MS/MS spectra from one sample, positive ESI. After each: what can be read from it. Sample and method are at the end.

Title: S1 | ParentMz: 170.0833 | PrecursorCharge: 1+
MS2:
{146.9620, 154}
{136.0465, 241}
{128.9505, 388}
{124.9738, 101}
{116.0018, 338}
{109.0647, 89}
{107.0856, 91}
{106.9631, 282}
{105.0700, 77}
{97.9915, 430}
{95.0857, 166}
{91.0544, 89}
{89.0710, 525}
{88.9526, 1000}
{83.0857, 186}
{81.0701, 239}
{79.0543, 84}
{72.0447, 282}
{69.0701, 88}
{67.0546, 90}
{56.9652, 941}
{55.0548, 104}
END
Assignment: Low-mass fragments fit 107.0856 C8H11+, 105.0700 C8H9+, 95.0857 C7H11+, 91.0544 C7H7+, 83.0857 C6H11+, 81.0701 C6H9+, 72.0447 C3H6NO+, 69.0701 C5H9+, 67.0546 C5H7+, 55.0548 C4H7+. RT 131 s.

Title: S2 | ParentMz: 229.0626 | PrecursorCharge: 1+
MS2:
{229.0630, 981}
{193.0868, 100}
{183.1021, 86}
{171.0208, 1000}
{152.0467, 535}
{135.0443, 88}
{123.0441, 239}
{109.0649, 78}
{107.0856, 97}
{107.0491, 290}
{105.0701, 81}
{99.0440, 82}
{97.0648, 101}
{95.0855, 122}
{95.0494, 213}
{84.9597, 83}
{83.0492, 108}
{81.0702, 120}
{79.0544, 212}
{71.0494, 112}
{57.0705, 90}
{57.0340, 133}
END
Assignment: Low-mass fragments fit 123.0441 C7H7O2+, 109.0649 C7H9O+, 107.0856 C8H11+, 105.0701 C8H9+, 95.0855 C7H11+, 95.0494 C6H7O+, 83.0492 C5H7O+, 81.0702 C6H9+, 79.0544 C6H7+, 71.0494 C4H7O+, 57.0705 C4H9+, 57.0340 C3H5O+. Ranked ion formulas (unconfirmed): C10H14O4P+, score 0.23; C11H14ClO3+, score 0.13. RT 132 s.

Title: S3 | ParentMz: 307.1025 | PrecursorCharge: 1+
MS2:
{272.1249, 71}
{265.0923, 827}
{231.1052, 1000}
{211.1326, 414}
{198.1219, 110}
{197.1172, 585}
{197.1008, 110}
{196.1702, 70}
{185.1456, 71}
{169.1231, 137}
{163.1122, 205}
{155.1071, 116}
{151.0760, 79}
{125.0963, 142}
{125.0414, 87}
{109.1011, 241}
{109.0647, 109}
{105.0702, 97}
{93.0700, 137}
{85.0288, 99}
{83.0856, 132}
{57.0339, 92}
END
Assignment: Losses from the precursor: C2H2O to 265.0923. Ranked ion formulas (unconfirmed): C13H23O4S2+, score 0.61. If right, neutral C13H22O4S2, [M+H]+. Assuming C13H23O4S2+: fragments: 265.0923 C11H21O3S2+, 231.1052 C11H19O3S+, 211.1326 C12H19O3+, 197.1172 C11H17O3+, 169.1231 C10H17O2+, 163.1122 C11H15O+, 155.1071 C9H15O2+, 151.0760 C9H11O2+, 125.0963 C8H13O+, 125.0414 C7H9S+, 109.1011 C8H13+, 109.0647 C7H9O+, 105.0702 C8H9+, 93.0700 C7H9+, 85.0288 C4H5O2+, 83.0856 C6H11+, 57.0339 C3H5O+. RT 135 s.

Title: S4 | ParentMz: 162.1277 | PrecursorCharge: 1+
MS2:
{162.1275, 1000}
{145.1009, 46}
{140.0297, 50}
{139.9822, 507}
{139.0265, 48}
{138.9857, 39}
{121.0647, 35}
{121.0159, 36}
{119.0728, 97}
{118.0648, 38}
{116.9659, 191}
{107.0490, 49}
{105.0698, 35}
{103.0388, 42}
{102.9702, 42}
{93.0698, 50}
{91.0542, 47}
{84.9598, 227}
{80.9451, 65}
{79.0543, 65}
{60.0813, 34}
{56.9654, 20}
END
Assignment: Ion formula probably C11H16N+. RT 146 s.

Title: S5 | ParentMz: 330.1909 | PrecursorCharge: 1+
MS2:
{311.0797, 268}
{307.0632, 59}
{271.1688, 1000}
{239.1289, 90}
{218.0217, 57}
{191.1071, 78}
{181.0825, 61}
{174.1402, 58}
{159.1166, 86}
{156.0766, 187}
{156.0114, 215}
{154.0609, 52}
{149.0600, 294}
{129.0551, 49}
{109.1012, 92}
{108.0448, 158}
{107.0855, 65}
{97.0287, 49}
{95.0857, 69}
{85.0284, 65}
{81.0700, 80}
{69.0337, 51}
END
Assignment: Low-mass fragments fit 156.0766 C6H10N3O2+, 154.0609 C6H8N3O2+, 109.1012 C8H13+, 108.0448 C6H6NO+, 107.0855 C8H11+, 95.0857 C7H11+, 85.0284 C4H5O2+, 81.0700 C6H9+, 69.0337 C4H5O+. RT 156 s.

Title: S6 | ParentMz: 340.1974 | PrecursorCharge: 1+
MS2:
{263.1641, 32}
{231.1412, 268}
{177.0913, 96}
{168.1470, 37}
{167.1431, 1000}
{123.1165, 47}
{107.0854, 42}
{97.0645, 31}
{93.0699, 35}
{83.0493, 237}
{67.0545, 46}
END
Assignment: Low-mass fragments fit 83.0493 C5H7O+. Ranked ion formulas (unconfirmed): C14H30NO8+, score 0.12. RT 162 s.

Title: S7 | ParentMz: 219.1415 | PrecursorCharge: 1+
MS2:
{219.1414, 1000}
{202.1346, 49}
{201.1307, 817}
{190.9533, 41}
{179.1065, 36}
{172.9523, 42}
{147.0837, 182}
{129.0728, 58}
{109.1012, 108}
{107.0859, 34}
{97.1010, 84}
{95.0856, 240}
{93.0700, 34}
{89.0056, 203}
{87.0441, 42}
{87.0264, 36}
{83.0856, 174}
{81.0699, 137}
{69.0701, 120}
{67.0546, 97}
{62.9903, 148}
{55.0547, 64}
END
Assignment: Likely formula C11H22O2S ([M+H]+, ion C11H23O2S+). Estimated probability 0.80. RT 165 s.
Peak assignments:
219.1414: C11H23O2S+ (precursor)
201.1307: C11H21OS+
147.0837: C7H15OS+
129.0728: C7H13S+
109.1012: C8H13+
107.0859: C8H11+
97.1010: C7H13+
95.0856: C7H11+
93.0700: C7H9+
89.0056: C3H5OS+
87.0441: C4H7O2+
87.0264: C4H7S+
83.0856: C6H11+
81.0699: C6H9+
69.0701: C5H9+
67.0546: C5H7+
62.9903: CH3OS+
55.0547: C4H7+

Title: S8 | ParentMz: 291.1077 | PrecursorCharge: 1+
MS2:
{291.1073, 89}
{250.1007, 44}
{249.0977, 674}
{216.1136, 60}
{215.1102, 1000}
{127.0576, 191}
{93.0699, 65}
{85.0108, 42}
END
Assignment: Losses from the precursor: C2H2O to 249.0977. Ranked ion formulas (unconfirmed): C13H23O3S2+, score 0.61. Assuming C13H23O3S2+: peaks explained: 249.0977 C11H21O2S2+, 215.1102 C11H19O2S+, 127.0576 C7H11S+, 93.0699 C7H9+, 85.0108 C4H5S+. RT 171 s.

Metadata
Source given for the study: environmental samples
Instrument: Q Exactive
Preparation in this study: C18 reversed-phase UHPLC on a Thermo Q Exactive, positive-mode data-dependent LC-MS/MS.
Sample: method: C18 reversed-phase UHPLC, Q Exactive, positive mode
Project: EMP 500 Metabolomics
Tags: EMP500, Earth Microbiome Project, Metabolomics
